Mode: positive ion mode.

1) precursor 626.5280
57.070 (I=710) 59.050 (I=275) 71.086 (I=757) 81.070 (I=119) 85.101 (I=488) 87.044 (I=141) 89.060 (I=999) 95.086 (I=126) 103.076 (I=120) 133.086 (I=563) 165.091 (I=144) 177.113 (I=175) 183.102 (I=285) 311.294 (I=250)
Fragments with one fitting formula: 103.076 C5H11O2+, 95.086 C7H11+, 89.060 C4H9O2+, 87.044 C4H7O2+, 85.101 C6H13+, 81.070 C6H9+, 71.086 C5H11+, 59.050 C3H7O+, 57.070 C4H9+. Often a marker: 89.060 (polyethylene glycol unit); isomers are possible. No confident formula. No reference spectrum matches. Eluted at 6.1 min.

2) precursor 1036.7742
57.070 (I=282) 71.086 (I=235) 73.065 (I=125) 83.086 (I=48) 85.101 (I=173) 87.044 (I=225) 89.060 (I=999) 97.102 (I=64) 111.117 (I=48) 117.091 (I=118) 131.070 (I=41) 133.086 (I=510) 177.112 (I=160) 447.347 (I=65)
C52H110NO18+; most likely C52H106O18 as [M+NH4]+. No structure assigned. Eluted at 6.2 min.
Fragment ions: m/z 57.070 C4H9+; m/z 71.086 C5H11+; m/z 73.065 C4H9O+; m/z 83.086 C6H11+; m/z 85.101 C6H13+; m/z 87.044 C4H7O2+; m/z 89.060 C4H9O2+; m/z 97.102 C7H13+; m/z 111.117 C8H15+; m/z 117.091 C6H13O2+; m/z 131.070 C6H11O3+; m/z 177.112 C8H17O4+; m/z 447.347 C28H47O4+
Chance of each structure for C52H106O18 [M+NH4]+: 0.48 CCCCCCCCCCCCCCCCCCOCCOCCOCCOCCOCCOCCOCCOCCOCCOCCOCCOCCOCCOCCOCCOCCOCCO; 0.52 other

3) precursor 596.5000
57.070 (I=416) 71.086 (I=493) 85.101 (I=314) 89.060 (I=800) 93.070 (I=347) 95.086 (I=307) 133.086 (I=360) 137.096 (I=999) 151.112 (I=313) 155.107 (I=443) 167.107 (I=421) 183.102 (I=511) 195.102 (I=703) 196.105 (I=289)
Fragments with one fitting formula: 155.107 C9H15O2+, 151.112 C10H15O+, 137.096 C9H13O+, 95.086 C7H11+, 93.070 C7H9+, 89.060 C4H9O2+, 85.101 C6H13+, 71.086 C5H11+, 57.070 C4H9+. Often a marker: 89.060 (polyethylene glycol unit); isomers are possible. No confident formula. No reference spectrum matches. Eluted at 6.2 min.

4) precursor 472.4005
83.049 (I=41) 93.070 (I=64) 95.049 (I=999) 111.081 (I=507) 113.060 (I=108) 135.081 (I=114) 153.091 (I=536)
C27H54NO5+; most likely C27H50O5 as [M+NH4]+. No structure assigned. A better scan would help confirm this. Eluted at 6.1 min.
Fragment ions: m/z 83.049 C5H7O+; m/z 93.070 C7H9+; m/z 95.049 C6H7O+; m/z 111.081 C7H11O+; m/z 113.060 C6H9O2+; m/z 135.081 C9H11O+; m/z 153.091 C9H13O2+

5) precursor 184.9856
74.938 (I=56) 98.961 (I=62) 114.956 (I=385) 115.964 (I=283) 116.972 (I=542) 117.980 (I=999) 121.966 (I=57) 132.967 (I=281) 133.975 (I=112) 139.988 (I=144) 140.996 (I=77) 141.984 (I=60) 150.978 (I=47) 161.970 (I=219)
Likely inorganic or metal-containing ion. Eluted at 6.2 min.

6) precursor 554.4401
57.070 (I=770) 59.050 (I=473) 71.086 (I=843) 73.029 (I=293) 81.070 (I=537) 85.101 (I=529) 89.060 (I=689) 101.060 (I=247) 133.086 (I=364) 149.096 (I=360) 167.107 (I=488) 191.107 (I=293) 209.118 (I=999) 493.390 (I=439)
Fragments with one fitting formula: 149.096 C10H13O+, 101.060 C5H9O2+, 89.060 C4H9O2+, 85.101 C6H13+, 81.070 C6H9+, 73.029 C3H5O2+, 71.086 C5H11+, 59.050 C3H7O+, 57.070 C4H9+. Often a marker: 89.060 (polyethylene glycol unit); isomers are possible. No confident formula. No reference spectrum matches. Eluted at 6.1 min.

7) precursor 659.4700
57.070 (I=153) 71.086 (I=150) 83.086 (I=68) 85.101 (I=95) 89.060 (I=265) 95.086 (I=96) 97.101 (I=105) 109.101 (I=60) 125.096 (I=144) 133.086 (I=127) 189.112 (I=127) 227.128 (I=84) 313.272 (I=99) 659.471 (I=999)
Fragments with one fitting formula: 109.101 C8H13+, 97.101 C7H13+, 95.086 C7H11+, 89.060 C4H9O2+, 85.101 C6H13+, 83.086 C6H11+, 71.086 C5H11+, 57.070 C4H9+. Often a marker: 89.060 (polyethylene glycol unit); isomers are possible. Formula candidates: C36H67O10+, score 0.13. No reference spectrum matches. Eluted at 6.0 min.

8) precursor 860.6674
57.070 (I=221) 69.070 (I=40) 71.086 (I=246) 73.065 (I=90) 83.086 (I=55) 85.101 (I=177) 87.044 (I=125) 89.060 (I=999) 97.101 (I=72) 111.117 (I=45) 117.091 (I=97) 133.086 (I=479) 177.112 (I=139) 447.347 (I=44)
Tentatively CCCCCCCCCCCCCCCCCCOCCOCCOCCOCCOCCOCCOCCOCCOCCOCCOCCOCCOCCO or a related isomer (C44H90O14, [M+NH4]+). Likely class: Organooxygen compounds. Eluted at 6.2 min.
Fragment ions: m/z 57.070 C4H9+; m/z 69.070 C5H9+; m/z 71.086 C5H11+; m/z 73.065 C4H9O+; m/z 83.086 C6H11+; m/z 85.101 C6H13+; m/z 87.044 C4H7O2+; m/z 89.060 C4H9O2+; m/z 97.101 C7H13+; m/z 111.117 C8H15+; m/z 117.091 C6H13O2+; m/z 177.112 C8H17O4+; m/z 447.347 C28H47O4+
Chance of each structure for C44H90O14 [M+NH4]+: 0.58 CCCCCCCCCCCCCCCCCCOCCOCCOCCOCCOCCOCCOCCOCCOCCOCCOCCOCCOCCO; 0.42 other

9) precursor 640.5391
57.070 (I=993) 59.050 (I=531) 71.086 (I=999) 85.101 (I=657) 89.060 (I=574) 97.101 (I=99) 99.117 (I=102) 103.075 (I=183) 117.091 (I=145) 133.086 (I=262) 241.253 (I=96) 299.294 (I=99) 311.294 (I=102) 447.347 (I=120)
Tentatively CCCCCCCCCCCCCCCCCCOCCOCCOCCOCCOCCOCCOCCOCCO or a related isomer (C34H70O9, [M+NH4]+). Likely class: Organooxygen compounds. Eluted at 6.1 min.
Fragment ions: m/z 57.070 C4H9+; m/z 59.050 C3H7O+; m/z 71.086 C5H11+; m/z 85.101 C6H13+; m/z 97.101 C7H13+; m/z 99.117 C7H15+; m/z 103.075 C5H11O2+; m/z 117.091 C6H13O2+; m/z 241.253 C16H33O+; m/z 299.294 C19H39O2+; m/z 311.294 C20H39O2+
Chance of each structure for C34H70O9 [M+NH4]+: 0.58 CCCCCCCCCCCCCCCCCCOCCOCCOCCOCCOCCOCCOCCOCCO; 0.42 other

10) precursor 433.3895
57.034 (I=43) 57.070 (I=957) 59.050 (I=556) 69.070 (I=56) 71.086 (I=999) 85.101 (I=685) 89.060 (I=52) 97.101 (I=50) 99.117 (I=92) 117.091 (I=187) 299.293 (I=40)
C25H53O5+; most likely C25H52O5 as [M+H]+. No structure assigned. Likely class: Organooxygen compounds. Eluted at 6.1 min.
Fragment ions: m/z 57.034 C3H5O+; m/z 57.070 C4H9+; m/z 59.050 C3H7O+; m/z 69.070 C5H9+; m/z 71.086 C5H11+; m/z 85.101 C6H13+; m/z 97.101 C7H13+; m/z 99.117 C7H15+; m/z 117.091 C6H13O2+
Chance of each structure for C25H52O5 [M+H]+: 0.16 CCCCCCCCCCCCCOCC(C)OCC(C)OCC(C)OCC(C)O (in silico); 0.84 other

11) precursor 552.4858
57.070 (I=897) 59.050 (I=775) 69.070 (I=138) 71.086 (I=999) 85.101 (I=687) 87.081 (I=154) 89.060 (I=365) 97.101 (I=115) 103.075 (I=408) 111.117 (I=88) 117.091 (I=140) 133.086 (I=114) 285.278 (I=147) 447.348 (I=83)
C30H66NO7+; most likely C30H62O7 as [M+NH4]+. No structure assigned. Likely class: Organooxygen compounds. Eluted at 6.1 min.
Fragment ions: m/z 57.070 C4H9+; m/z 59.050 C3H7O+; m/z 69.070 C5H9+; m/z 71.086 C5H11+; m/z 85.101 C6H13+; m/z 87.081 C5H11O+; m/z 97.101 C7H13+; m/z 103.075 C5H11O2+; m/z 111.117 C8H15+; m/z 117.091 C6H13O2+; m/z 285.278 C18H37O2+
Chance of each structure for C30H62O7 [M+NH4]+: 0.38 CCCCCCCCCCCCOCC(C)OCC(C)OCC(C)OCC(C)OCC(C)OCC(C)O; 0.05 CCCCCCCCCCCCCCCOCC(C)OCC(C)OCC(C)OCCOCCOCCO; 0.57 other

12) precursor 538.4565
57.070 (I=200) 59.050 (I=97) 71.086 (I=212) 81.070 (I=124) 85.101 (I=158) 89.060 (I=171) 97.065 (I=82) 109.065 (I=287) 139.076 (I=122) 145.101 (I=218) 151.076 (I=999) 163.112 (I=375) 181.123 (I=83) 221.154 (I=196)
Fragments with one fitting formula: 163.112 C11H15O+, 145.101 C11H13+, 109.065 C7H9O+, 97.065 C6H9O+, 89.060 C4H9O2+, 85.101 C6H13+, 81.070 C6H9+, 71.086 C5H11+, 59.050 C3H7O+, 57.070 C4H9+. Often a marker: 89.060 (polyethylene glycol unit); isomers are possible. Formula candidates: C31H60N3O4+, score 0.09. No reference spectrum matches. Eluted at 6.1 min.

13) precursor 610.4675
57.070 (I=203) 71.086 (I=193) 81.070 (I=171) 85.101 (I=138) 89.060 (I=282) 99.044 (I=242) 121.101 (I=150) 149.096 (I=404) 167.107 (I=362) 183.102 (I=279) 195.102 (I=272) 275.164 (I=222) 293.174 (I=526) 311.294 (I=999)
Best ion formula, uncertain: C35H64NO7+. A better scan would help confirm this. Eluted at 6.1 min.
Fragment ions: m/z 57.070 C4H9+; m/z 71.086 C5H11+; m/z 81.070 C6H9+; m/z 85.101 C6H13+; m/z 99.044 C5H7O2+; m/z 149.096 C10H13O+; m/z 167.107 C10H15O2+; m/z 183.102 C10H15O3+; m/z 195.102 C11H15O3+; m/z 275.164 C17H23O3+; m/z 293.174 C17H25O4+; m/z 311.294 C20H39O2+
Chance of each structure for C35H60O7 [M+NH4]+: 0.12 CCCCCCCCCCCCC(O)C1CCC(C(O)CCCCC(=O)CC2CCCC(CC3=CC(C)OC3=O)O2)O1; 0.88 other

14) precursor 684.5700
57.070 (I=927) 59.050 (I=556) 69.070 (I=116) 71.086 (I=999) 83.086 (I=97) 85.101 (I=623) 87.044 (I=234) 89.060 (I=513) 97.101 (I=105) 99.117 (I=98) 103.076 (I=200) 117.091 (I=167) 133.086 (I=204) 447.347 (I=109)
Fragments with one fitting formula: 117.091 C6H13O2+, 103.076 C5H11O2+, 99.117 C7H15+, 97.101 C7H13+, 89.060 C4H9O2+, 87.044 C4H7O2+, 85.101 C6H13+, 83.086 C6H11+, 71.086 C5H11+, 69.070 C5H9+, 59.050 C3H7O+, 57.070 C4H9+. Often a marker: 89.060 (polyethylene glycol unit); isomers are possible. No confident formula. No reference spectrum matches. Eluted at 6.1 min.

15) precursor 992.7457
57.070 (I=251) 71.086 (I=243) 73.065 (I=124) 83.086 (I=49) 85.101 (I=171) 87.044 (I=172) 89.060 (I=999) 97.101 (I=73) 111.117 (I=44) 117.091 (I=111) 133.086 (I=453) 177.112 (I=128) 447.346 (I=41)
Tentatively CCCCCCCCCCCCCCCCCCOCCOCCOCCOCCOCCOCCOCCOCCOCCOCCOCCOCCOCCOCCOCCOCCO or a related isomer (C50H102O17, [M+NH4]+). Eluted at 6.1 min.
Fragment ions: m/z 57.070 C4H9+; m/z 71.086 C5H11+; m/z 73.065 C4H9O+; m/z 83.086 C6H11+; m/z 85.101 C6H13+; m/z 87.044 C4H7O2+; m/z 89.060 C4H9O2+; m/z 97.101 C7H13+; m/z 111.117 C8H15+; m/z 117.091 C6H13O2+; m/z 177.112 C8H17O4+; m/z 447.346 C28H47O4+
Chance of each structure for C50H102O17 [M+NH4]+: 0.40 CCCCCCCCCCCCCCCCCCOCCOCCOCCOCCOCCOCCOCCOCCOCCOCCOCCOCCOCCOCCOCCOCCO; 0.07 CC(C)CCCCCCCCCCCCCCCOCCOCCOCCOCCOCCOCCOCCOCCOCCOCCOCCOCCOCCOCCOCCOCCO; 0.53 other

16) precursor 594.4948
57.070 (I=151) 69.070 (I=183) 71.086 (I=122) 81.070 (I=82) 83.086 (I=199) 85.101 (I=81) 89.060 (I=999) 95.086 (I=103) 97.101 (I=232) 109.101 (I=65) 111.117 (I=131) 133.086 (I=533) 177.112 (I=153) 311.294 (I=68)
Tentatively CCCCCCCCC=CCCCCCCCCOCCOCCOCCOCCOCCOCCOCCO or a related isomer (C32H64O8, [M+NH4]+). Likely class: Organooxygen compounds. Eluted at 6.0 min.
Fragment ions: m/z 57.070 C4H9+; m/z 69.070 C5H9+; m/z 71.086 C5H11+; m/z 81.070 C6H9+; m/z 83.086 C6H11+; m/z 85.101 C6H13+; m/z 95.086 C7H11+; m/z 97.101 C7H13+; m/z 109.101 C8H13+; m/z 111.117 C8H15+; m/z 311.294 C20H39O2+
Chance of each structure for C32H64O8 [M+NH4]+: 0.60 CCCCCCCCC=CCCCCCCCCOCCOCCOCCOCCOCCOCCOCCO; 0.40 other

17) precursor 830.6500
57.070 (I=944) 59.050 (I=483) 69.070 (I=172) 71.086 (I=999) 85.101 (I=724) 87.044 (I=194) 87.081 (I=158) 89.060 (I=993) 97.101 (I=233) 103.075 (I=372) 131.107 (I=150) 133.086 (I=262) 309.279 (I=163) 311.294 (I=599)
Fragments with one fitting formula: 131.107 C7H15O2+, 103.075 C5H11O2+, 97.101 C7H13+, 89.060 C4H9O2+, 87.081 C5H11O+, 87.044 C4H7O2+, 85.101 C6H13+, 71.086 C5H11+, 69.070 C5H9+, 59.050 C3H7O+, 57.070 C4H9+. Often a marker: 89.060 (polyethylene glycol unit); isomers are possible. No confident formula. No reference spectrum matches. Eluted at 6.0 min.

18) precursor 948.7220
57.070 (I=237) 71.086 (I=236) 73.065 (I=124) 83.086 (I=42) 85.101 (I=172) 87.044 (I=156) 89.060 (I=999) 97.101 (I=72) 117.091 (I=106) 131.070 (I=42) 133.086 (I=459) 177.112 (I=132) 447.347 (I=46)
C48H102NO16+; most likely C48H98O16 as [M+NH4]+. No structure assigned. Eluted at 6.2 min.
Fragment ions: m/z 57.070 C4H9+; m/z 71.086 C5H11+; m/z 73.065 C4H9O+; m/z 83.086 C6H11+; m/z 85.101 C6H13+; m/z 87.044 C4H7O2+; m/z 89.060 C4H9O2+; m/z 97.101 C7H13+; m/z 117.091 C6H13O2+; m/z 131.070 C6H11O3+; m/z 177.112 C8H17O4+; m/z 447.347 C28H47O4+
Chance of each structure for C48H98O16 [M+NH4]+: 0.48 CCCCCCCCCCCCCCCCCCOCCOCCOCCOCCOCCOCCOCCOCCOCCOCCOCCOCCOCCOCCOCCO; 0.52 other

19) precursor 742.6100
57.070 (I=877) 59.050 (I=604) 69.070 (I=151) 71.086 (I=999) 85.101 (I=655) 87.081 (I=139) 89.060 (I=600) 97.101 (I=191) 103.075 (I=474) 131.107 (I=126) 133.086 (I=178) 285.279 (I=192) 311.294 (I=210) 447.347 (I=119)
Fragments with one fitting formula: 131.107 C7H15O2+, 103.075 C5H11O2+, 97.101 C7H13+, 89.060 C4H9O2+, 87.081 C5H11O+, 85.101 C6H13+, 71.086 C5H11+, 69.070 C5H9+, 59.050 C3H7O+, 57.070 C4H9+. Often a marker: 89.060 (polyethylene glycol unit); isomers are possible. No confident formula. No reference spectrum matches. Eluted at 6.1 min.

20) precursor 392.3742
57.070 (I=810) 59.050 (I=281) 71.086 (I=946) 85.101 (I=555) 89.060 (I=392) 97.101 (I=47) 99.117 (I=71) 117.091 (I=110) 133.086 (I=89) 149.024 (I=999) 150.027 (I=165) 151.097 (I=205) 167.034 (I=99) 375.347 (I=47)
Ion formula C22H50NO4+; adduct and structure open. Eluted at 6.0 min.
Fragment ions: m/z 57.070 C4H9+; m/z 59.050 C3H7O+; m/z 71.086 C5H11+; m/z 85.101 C6H13+; m/z 97.101 C7H13+; m/z 99.117 C7H15+; m/z 117.091 C6H13O2+; m/z 151.097 C6H15O4+; m/z 375.347 C22H47O4+ loss of NH3

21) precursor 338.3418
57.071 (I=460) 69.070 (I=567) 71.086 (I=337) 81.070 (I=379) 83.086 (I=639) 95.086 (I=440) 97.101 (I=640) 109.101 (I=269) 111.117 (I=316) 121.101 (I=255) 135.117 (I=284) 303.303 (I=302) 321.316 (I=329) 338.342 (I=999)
C22H44NO+; most likely C22H43NO as [M+H]+. No structure assigned. Likely class: Fatty Acyls. Eluted at 6.2 min.
Fragment ions: m/z 57.071 C4H9+; m/z 69.070 C5H9+; m/z 71.086 C5H11+; m/z 81.070 C6H9+; m/z 83.086 C6H11+; m/z 95.086 C7H11+; m/z 97.101 C7H13+; m/z 109.101 C8H13+; m/z 111.117 C8H15+; m/z 135.117 C10H15+; m/z 321.316 C22H41O+ loss of NH3; m/z 338.342 C22H44NO+ (precursor)

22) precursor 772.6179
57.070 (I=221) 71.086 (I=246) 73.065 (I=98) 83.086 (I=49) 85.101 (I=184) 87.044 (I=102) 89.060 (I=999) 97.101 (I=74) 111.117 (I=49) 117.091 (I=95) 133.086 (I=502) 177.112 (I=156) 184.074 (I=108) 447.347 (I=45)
Tentatively CCCCCCCCCCCCCCCCCCOCCOCCOCCOCCOCCOCCOCCOCCOCCOCCOCCO or a related isomer (C40H82O12, [M+NH4]+). Likely class: Organooxygen compounds. Eluted at 6.2 min.
Fragment ions: m/z 57.070 C4H9+; m/z 71.086 C5H11+; m/z 73.065 C4H9O+; m/z 83.086 C6H11+; m/z 85.101 C6H13+; m/z 87.044 C4H7O2+; m/z 89.060 C4H9O2+; m/z 97.101 C7H13+; m/z 111.117 C8H15+; m/z 117.091 C6H13O2+; m/z 177.112 C8H17O4+; m/z 184.074 C9H12O4+•
Chance of each structure for C40H82O12 [M+NH4]+: 0.58 CCCCCCCCCCCCCCCCCCOCCOCCOCCOCCOCCOCCOCCOCCOCCOCCOCCO; 0.42 other

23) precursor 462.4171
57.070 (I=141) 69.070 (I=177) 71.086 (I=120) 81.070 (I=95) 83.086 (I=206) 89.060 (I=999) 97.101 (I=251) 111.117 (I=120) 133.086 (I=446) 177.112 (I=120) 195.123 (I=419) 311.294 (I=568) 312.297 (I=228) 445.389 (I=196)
Tentatively 2-[2-[2-(2-octadec-9-enoxyethoxy)ethoxy]ethoxy]ethanol, CCCCCCCCC=CCCCCCCCCOCCOCCOCCOCCO or a related isomer (C26H52O5, [M+NH4]+). Likely class: Organooxygen compounds. Eluted at 6.0 min.
Fragment ions: m/z 57.070 C4H9+; m/z 69.070 C5H9+; m/z 71.086 C5H11+; m/z 81.070 C6H9+; m/z 83.086 C6H11+; m/z 97.101 C7H13+; m/z 111.117 C8H15+; m/z 195.123 C8H19O5+; m/z 445.389 C26H53O5+ loss of NH3
Chance of each structure for C26H52O5 [M+NH4]+: 0.66 2-[2-[2-(2-octadec-9-enoxyethoxy)ethoxy]ethoxy]ethanol, CCCCCCCCC=CCCCCCCCCOCCOCCOCCOCCO; 0.34 other

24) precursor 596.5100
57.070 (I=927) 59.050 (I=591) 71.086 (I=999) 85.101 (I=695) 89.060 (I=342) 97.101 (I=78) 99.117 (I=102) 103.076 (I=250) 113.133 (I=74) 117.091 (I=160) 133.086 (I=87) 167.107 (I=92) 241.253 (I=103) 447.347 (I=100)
Tentatively CCCCCCCCCCCCCOCC(C)OCC(C)OCC(C)OCC(C)OCC(C)OCCOCCO or a related isomer (C32H66O8, [M+NH4]+). Likely class: Organooxygen compounds. Eluted at 6.1 min.
Fragment ions: m/z 57.070 C4H9+; m/z 59.050 C3H7O+; m/z 71.086 C5H11+; m/z 85.101 C6H13+; m/z 97.101 C7H13+; m/z 99.117 C7H15+; m/z 103.076 C5H11O2+; m/z 113.133 C8H17+; m/z 117.091 C6H13O2+; m/z 167.107 C10H15O2+; m/z 241.253 C16H33O+
Chance of each structure for C32H66O8 [M+NH4]+: 0.25 CCCCCCCCCCCCCOCC(C)OCC(C)OCC(C)OCC(C)OCC(C)OCCOCCO; 0.03 CCCCCCCCCCCCCCOCC(C)OCC(C)OCC(C)OCC(C)OCCOCCOCCO; 0.72 other

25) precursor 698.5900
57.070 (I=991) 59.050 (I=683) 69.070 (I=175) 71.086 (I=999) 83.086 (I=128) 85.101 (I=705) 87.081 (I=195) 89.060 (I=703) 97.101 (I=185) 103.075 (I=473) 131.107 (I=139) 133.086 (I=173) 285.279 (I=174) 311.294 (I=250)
Fragments with one fitting formula: 131.107 C7H15O2+, 103.075 C5H11O2+, 97.101 C7H13+, 89.060 C4H9O2+, 87.081 C5H11O+, 85.101 C6H13+, 83.086 C6H11+, 71.086 C5H11+, 69.070 C5H9+, 59.050 C3H7O+, 57.070 C4H9+. Often a marker: 89.060 (polyethylene glycol unit); isomers are possible. No confident formula. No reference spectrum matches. Eluted at 6.1 min.

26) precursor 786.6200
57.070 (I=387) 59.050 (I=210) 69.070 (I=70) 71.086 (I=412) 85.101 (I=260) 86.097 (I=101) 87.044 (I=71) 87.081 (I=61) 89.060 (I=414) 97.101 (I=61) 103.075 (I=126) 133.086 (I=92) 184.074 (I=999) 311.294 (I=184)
Fragments with one fitting formula: 103.075 C5H11O2+, 97.101 C7H13+, 89.060 C4H9O2+, 87.081 C5H11O+, 87.044 C4H7O2+, 86.097 C5H12N+, 85.101 C6H13+, 71.086 C5H11+, 69.070 C5H9+, 59.050 C3H7O+, 57.070 C4H9+. Often a marker: 89.060 (polyethylene glycol unit); isomers are possible. No confident formula. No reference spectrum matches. Eluted at 6.1 min.

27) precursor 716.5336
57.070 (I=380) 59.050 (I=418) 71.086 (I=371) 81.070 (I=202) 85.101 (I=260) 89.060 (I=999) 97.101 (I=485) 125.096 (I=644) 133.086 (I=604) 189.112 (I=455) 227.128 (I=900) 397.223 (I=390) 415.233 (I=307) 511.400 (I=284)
Best ion formula, uncertain: C39H74NO10+. Eluted at 6.1 min.
Fragment ions: m/z 57.070 C4H9+; m/z 59.050 C3H7O+; m/z 71.086 C5H11+; m/z 81.070 C6H9+; m/z 85.101 C6H13+; m/z 97.101 C7H13+; m/z 189.112 C9H17O4+; m/z 227.128 C12H19O4+; m/z 415.233 C21H35O8+; m/z 511.400 C30H55O6+

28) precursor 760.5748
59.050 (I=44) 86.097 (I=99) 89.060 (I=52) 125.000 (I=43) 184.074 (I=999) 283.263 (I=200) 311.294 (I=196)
Fragments with one fitting formula: 89.060 C4H9O2+, 86.097 C5H12N+. No confident formula. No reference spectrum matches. Eluted at 6.1 min.

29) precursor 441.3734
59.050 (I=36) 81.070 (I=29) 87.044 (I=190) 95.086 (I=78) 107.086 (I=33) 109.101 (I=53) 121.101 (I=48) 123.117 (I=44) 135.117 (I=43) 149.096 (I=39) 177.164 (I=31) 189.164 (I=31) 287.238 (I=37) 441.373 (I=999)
Likely 11-oxo-alpha-amyrin, CC1CCC2(C)CCC3(C)C(=CC(=O)C4C5(C)CCC(O)C(C)(C)C5CCC43C)C2C1C or a close isomer (C30H48O2, [M+H]+). Likely class: Prenol lipids. Eluted at 6.0 min.
Fragment ions: m/z 59.050 C3H7O+; m/z 81.070 C6H9+; m/z 87.044 C4H7O2+; m/z 95.086 C7H11+; m/z 107.086 C8H11+; m/z 109.101 C8H13+; m/z 123.117 C9H15+; m/z 135.117 C10H15+; m/z 149.096 C10H13O+; m/z 177.164 C13H21+; m/z 189.164 C14H21+; m/z 287.238 C20H31O+ loss of C10H18O; m/z 441.373 C30H49O2+ (precursor)
Chance of each structure for C30H48O2 [M+H]+: 0.28 11-oxo-beta-amyrin, CC1(C)CCC2(C)CCC3(C)C(=CC(=O)C4C5(C)CCC(O)C(C)(C)C5CCC43C)C2C1; 0.17 11-oxo-alpha-amyrin, CC1CCC2(C)CCC3(C)C(=CC(=O)C4C5(C)CCC(O)C(C)(C)C5CCC43C)C2C1C; 0.55 other

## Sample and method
Species: Homo sapiens
Instrument: Q Exactive
Material: vagina
Clinical group: healthy
Method: C18 positive ESI, Q Exactive
Extract: ethanol-water (9:1)
Dataset: Amerindians UrbanizationGradient
